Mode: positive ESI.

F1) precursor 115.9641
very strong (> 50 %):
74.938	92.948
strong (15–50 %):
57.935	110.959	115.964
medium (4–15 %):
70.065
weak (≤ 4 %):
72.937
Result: Reads as inorganic or metal-containing ion. (p = 0.80). It comes off at 0.2 min.

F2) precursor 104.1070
very strong (> 50 %):
104.107 [precursor]
strong (15–50 %):
60.081 [C3H10N+]	97.008
weak (≤ 4 %):
58.066 [C3H8N+]	60.987	78.997	99.003
Result: Likely Choline, C[N+](C)(C)CCO or a close isomer (C5H14NO, [M]+). (p = 0.75). It comes off at 0.3 min.
Possible structures for C5H14NO [M]+ (probability): Choline, C[N+](C)(C)CCO 47%; something else 53%

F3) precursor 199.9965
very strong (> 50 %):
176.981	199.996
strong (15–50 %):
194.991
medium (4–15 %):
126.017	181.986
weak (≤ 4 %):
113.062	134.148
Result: Reads as inorganic or metal-containing ion. (p = 0.80). It comes off at 0.3 min.

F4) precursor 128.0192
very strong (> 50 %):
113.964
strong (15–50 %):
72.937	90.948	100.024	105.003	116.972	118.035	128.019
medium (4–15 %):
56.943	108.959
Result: Likely magnesium adduct ion: MgC3H6NO3+. A better scan would help confirm this. (p = 0.71). It comes off at 0.3 min.

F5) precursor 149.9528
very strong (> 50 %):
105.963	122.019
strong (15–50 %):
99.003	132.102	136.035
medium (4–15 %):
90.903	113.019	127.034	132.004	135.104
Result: Reads as inorganic or metal-containing ion. A better scan would help confirm this. (p = 0.78). It comes off at 0.3 min.

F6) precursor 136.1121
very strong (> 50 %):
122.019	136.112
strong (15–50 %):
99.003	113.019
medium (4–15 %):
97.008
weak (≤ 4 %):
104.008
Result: Tentative composition C9H14N+. Some main peaks are unassigned, so the spectrum may be mixed. It comes off at 0.3 min.

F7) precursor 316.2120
very strong (> 50 %):
102.091 [C5H12NO+]
strong (15–50 %):
123.117 [C9H15+]	316.213 [precursor]
medium (4–15 %):
81.070 [C6H9+]
weak (≤ 4 %):
56.983	90.083
Result: Ion C16H30NO5+, likely [M+H]+ of C16H29NO5; structure open. A better scan would help confirm this. (p = 0.81). It comes off at 2.0 min.

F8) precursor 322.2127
very strong (> 50 %):
98.060 [C5H8NO+]	152.107 [C9H14NO+]	237.159 [C13H21N2O2+]	322.213 [precursor]
medium (4–15 %):
55.080	314.973
Result: Ion C17H28N3O3+, likely [M+H]+ of C17H27N3O3; structure open. (p = 0.73). It comes off at 2.5 min.

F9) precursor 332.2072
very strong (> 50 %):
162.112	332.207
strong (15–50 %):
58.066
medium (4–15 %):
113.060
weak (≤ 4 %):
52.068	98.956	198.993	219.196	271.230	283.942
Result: Tentative formulas, best first: C16H30NO6+ (62% of fragment height). If C16H30NO6+: fragments: 162.112 C7H16NO3+, 113.060 C6H9O2+, 58.066 C3H8N+. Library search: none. It comes off at 2.7 min.

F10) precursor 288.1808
very strong (> 50 %):
58.066 [C3H8N+]	288.181 [precursor]
strong (15–50 %):
55.018 [C3H3O+]	113.060 [C6H9O2+]	118.086 [C5H12NO2+]
medium (4–15 %):
128.072	248.166
Result: Tentative composition C14H26NO5+. (p = 0.68). It comes off at 2.7 min.

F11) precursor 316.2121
very strong (> 50 %):
86.097 [C5H12N+]
strong (15–50 %):
146.118 [C7H16NO2+]	316.212 [precursor]
medium (4–15 %):
55.018 [C3H3O+]	113.060 [C6H9O2+]
Result: Ion C16H30NO5+, likely [M+H]+ of C16H29NO5; structure open. A better scan would help confirm this. (p = 0.83). It comes off at 3.1 min.
Possible structures for C16H29NO5 [M+H]+ (probability): CC(C)CC(NC(=O)CCCCCCCCC(=O)O)C(=O)O (in silico) 8%; CCC(C)C(NC(=O)CCCCCCCCC(=O)O)C(=O)O (in silico) 4%; something else 88%

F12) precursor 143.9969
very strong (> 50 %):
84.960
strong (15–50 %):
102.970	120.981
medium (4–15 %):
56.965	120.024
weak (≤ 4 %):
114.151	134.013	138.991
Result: Likely calcium adduct ion: CaC4H5N2Na+. (p = 0.80). It comes off at 3.1 min.

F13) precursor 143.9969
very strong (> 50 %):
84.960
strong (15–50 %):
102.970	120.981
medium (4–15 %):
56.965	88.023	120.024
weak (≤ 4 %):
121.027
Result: Reads as inorganic or metal-containing ion. (p = 0.80). It comes off at 3.7 min.

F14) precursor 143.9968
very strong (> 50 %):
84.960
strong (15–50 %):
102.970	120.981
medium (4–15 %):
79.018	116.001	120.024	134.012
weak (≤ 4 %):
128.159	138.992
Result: Likely calcium adduct ion: CaC4H5N2Na+. (p = 0.80). It comes off at 4.1 min.

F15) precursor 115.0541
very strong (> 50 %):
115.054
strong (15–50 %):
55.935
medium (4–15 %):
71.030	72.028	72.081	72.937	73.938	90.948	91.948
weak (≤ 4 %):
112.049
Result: Reads as inorganic or metal-containing ion. A better scan would help confirm this. (p = 0.78). It comes off at 4.4 min.

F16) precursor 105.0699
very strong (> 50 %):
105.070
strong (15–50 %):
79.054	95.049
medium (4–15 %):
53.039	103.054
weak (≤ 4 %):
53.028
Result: Ion formula C8H9+; adduct and structure open. It comes off at 4.4 min.

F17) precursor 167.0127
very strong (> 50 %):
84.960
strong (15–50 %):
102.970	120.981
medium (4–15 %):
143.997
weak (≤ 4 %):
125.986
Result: Reads as inorganic or metal-containing ion. (p = 0.80). It comes off at 4.4 min.

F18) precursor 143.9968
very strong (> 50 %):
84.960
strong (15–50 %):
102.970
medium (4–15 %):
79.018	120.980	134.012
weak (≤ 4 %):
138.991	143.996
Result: Likely calcium adduct ion: CaC3H6NO3+. (p = 0.58). It comes off at 4.5 min.

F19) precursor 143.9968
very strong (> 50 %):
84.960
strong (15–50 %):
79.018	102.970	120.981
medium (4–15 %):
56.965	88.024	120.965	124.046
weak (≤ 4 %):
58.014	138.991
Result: Likely calcium adduct ion: CaC3H6NO3+. (p = 0.58). It comes off at 4.9 min.

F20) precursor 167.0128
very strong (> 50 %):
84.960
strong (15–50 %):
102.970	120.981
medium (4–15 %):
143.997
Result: Reads as inorganic or metal-containing ion. (p = 0.80). It comes off at 5.0 min.

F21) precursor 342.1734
very strong (> 50 %):
342.173 [precursor]
strong (15–50 %):
81.070 [C6H9+]	123.117 [C9H15+]	153.127 [C10H17O+]
medium (4–15 %):
71.049 [C4H7O+]	135.117 [C10H15+]	172.043 [C7H10NO2S+]	202.053 [C8H12NO3S+]
weak (≤ 4 %):
93.070 [C7H9+]	131.016 [C5H7O2S+]
Result: Tentative composition C17H28NO4S+. (p = 0.75). It comes off at 5.1 min.

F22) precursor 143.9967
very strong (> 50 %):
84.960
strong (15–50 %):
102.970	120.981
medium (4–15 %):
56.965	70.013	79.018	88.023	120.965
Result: Reads as inorganic or metal-containing ion. (p = 0.80). It comes off at 5.4 min.

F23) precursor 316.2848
very strong (> 50 %):
87.044 [C4H7O2+]	256.263 [C16H34NO+]	316.284 [precursor]
strong (15–50 %):
102.091 [C5H12NO+]
medium (4–15 %):
84.968	88.076 [C4H10NO+]	230.248 [C14H32NO+]
Result: Tentatively 2-[dodecyl(2-hydroxyethyl)amino]ethyl acetate, CCCCCCCCCCCCN(CCO)CCOC(C)=O or a related isomer (C18H37NO3, [M+H]+). (p = 0.51). It comes off at 5.4 min.
Possible structures for C18H37NO3 [M+H]+ (probability): 2-[dodecyl(2-hydroxyethyl)amino]ethyl acetate, CCCCCCCCCCCCN(CCO)CCOC(C)=O 35%; something else 65%

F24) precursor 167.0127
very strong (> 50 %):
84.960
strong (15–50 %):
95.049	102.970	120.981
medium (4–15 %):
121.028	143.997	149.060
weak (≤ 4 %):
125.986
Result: Reads as inorganic or metal-containing ion. (p = 0.80). It comes off at 5.6 min.

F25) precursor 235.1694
very strong (> 50 %):
235.169 [precursor]
strong (15–50 %):
57.070 [C4H9+]	179.106 [C11H15O2+]
weak (≤ 4 %):
55.079	108.926	129.916
Result: Tentatively 3,5-Ditert-butyl-4-hydroxybenzaldehyde, CC(C)(C)c1cc(C=O)cc(C(C)(C)C)c1O or a related isomer (C15H22O2, [M+H]+). (p = 0.52). It comes off at 6.3 min.
Possible structures for C15H22O2 [M+H]+ (probability): 3,5-Ditert-butyl-4-hydroxybenzaldehyde, CC(C)(C)c1cc(C=O)cc(C(C)(C)C)c1O 47%; 3,5-Di-tert-butylsalicylaldehyde, CC(C)(C)c1cc(C=O)c(O)c(C(C)(C)C)c1 10%; something else 43%

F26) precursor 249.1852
very strong (> 50 %):
193.123 [C12H17O2+ (piece *c1cc(C(C)=O)cc(C(C)(C)C)c1O)]	249.185 [precursor]
medium (4–15 %):
57.070 [C4H9+ (piece *C(C)(C)C)]	113.102	126.887	137.060 [C8H9O2+]	207.114
Result: Likely 3',5'-Bis(tert-butyl)-4'-hydroxyacetophenone, CC(=O)c1cc(C(C)(C)C)c(O)c(C(C)(C)C)c1 (C16H24O2, [M+H]+). (p = 0.75). It comes off at 6.4 min.
Possible structures for C16H24O2 [M+H]+ (probability): 3',5'-Bis(tert-butyl)-4'-hydroxyacetophenone, CC(=O)c1cc(C(C)(C)C)c(O)c(C(C)(C)C)c1 75%; 1-(3,5-ditert-butyl-2-hydroxyphenyl)ethanone, CC(=O)c1cc(C(C)(C)C)cc(C(C)(C)C)c1O 3%; 7-tert-butyl-2,2,8-trimethyl-3,4-dihydrochromen-6-ol, Cc1c2c(cc(O)c1C(C)(C)C)CCC(C)(C)O2 3%; something else 19%

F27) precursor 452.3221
very strong (> 50 %):
89.060 [C4H9O2+]	145.122 [C8H17O2+ (piece *CCOCCOCCCC)]	155.070 [C8H11O3+]	163.133 [C8H19O3+ (piece *OCCOCCOCCCC)]
strong (15–50 %):
107.070 [C4H11O3+]	157.086 [C8H13O3+]	173.081 [C8H13O4+]	217.107 [C10H17O5+]	255.160	317.196
Result: Likely Bis[2-(2-butoxyethoxy)ethyl] hexandioate, CCCCOCCOCCOC(=O)CCCCC(=O)OCCOCCOCCCC (C22H42O8, [M+NH4]+). (p = 0.71). It comes off at 6.4 min.
Possible structures for C22H42O8 [M+NH4]+ (probability): Bis[2-(2-butoxyethoxy)ethyl] hexandioate, CCCCOCCOCCOC(=O)CCCCC(=O)OCCOCCOCCCC 71%; bis[2-(2-butoxyethoxy)ethyl] 2-propylpropanedioate, CCCCOCCOCCOC(=O)C(CCC)C(=O)OCCOCCOCCCC 3%; something else 26%

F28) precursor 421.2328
very strong (> 50 %):
421.232 [precursor]
strong (15–50 %):
146.982 [C2H5NaO4P+]	321.145 [C12H27NaO6P+]
medium (4–15 %):
80.948	90.977	107.861	203.044 [C6H13NaO4P+]	221.055 [C6H15NaO5P+]	259.820	369.415
Result: Likely Tri(butoxyethyl)phosphate, CCCCOCCOP(=O)(OCCOCCCC)OCCOCCCC (C18H39O7P, [M+Na]+). Class: Organic phosphoric acids and derivatives. A better scan would help confirm this. (p = 0.83). It comes off at 6.6 min.
Possible structures for C18H39O7P [M+Na]+ (probability): Tri(butoxyethyl)phosphate, CCCCOCCOP(=O)(OCCOCCCC)OCCOCCCC 83%; something else 17%

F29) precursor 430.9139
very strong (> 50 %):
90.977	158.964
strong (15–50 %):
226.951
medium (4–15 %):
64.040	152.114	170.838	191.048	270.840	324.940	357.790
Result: Likely salt cluster ion: C6H6O12Na7+. (p = 0.84). It comes off at 6.8 min.

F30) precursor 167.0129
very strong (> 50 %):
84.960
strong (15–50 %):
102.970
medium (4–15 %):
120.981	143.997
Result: Reads as inorganic or metal-containing ion. (p = 0.80). It comes off at 6.8 min.

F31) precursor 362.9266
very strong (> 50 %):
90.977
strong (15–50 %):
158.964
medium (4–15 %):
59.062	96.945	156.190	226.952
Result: Likely salt cluster ion: C5H5O10Na6+. (p = 0.94). It comes off at 6.9 min.

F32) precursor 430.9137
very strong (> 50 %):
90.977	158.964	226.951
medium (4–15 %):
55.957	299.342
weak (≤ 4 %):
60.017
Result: Likely salt cluster ion: C6H6O12Na7+. (p = 0.84). It comes off at 7.2 min.

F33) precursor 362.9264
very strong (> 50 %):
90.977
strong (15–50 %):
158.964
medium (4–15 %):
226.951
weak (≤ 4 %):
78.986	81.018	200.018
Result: Likely salt cluster ion: C5H5O10Na6+. (p = 0.94). It comes off at 7.3 min.

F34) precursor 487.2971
very strong (> 50 %):
375.172 [C21H28O4P+]
strong (15–50 %):
57.070 [C4H9+]	263.046 [C13H12O4P+]	319.109 [C17H20O4P+]
medium (4–15 %):
375.124	431.234 [C25H36O4P+]
Result: Tentatively CC(C)(C)c1cc2c(c(C(C)(C)C)c1)OP(=O)(O)Oc1c(cc(C(C)(C)C)cc1C(C)(C)C)C2 (C29H43O4P, [M+H]+). Class: Organic phosphoric acids and derivatives. (p = 0.53). It comes off at 7.3 min.
Possible structures for C29H43O4P [M+H]+ (probability): CC(C)(C)c1cc2c(c(C(C)(C)C)c1)OP(=O)(O)Oc1c(cc(C(C)(C)C)cc1C(C)(C)C)C2 53%; CC(C)(C)c1ccc2c(C(C)(C)C)c1Cc1c(C(C)(C)C)ccc(c1C(C)(C)C)OP(=O)(O)O2 4%; COP1(=O)Oc2c(cc(C(C)(C)C)cc2C(C)(C)C)-c2cc(C(C)(C)C)cc(C(C)(C)C)c2O1 4%; CC(C)(C)c1cc2c(c(C(C)(C)C)c1)Cc1c(cc(C(C)(C)C)cc1C(C)(C)C)OP(=O)(O)O2 4%; something else 35%

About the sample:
Source given for the study: environmental samples
MS platform: Q Exactive
Preparation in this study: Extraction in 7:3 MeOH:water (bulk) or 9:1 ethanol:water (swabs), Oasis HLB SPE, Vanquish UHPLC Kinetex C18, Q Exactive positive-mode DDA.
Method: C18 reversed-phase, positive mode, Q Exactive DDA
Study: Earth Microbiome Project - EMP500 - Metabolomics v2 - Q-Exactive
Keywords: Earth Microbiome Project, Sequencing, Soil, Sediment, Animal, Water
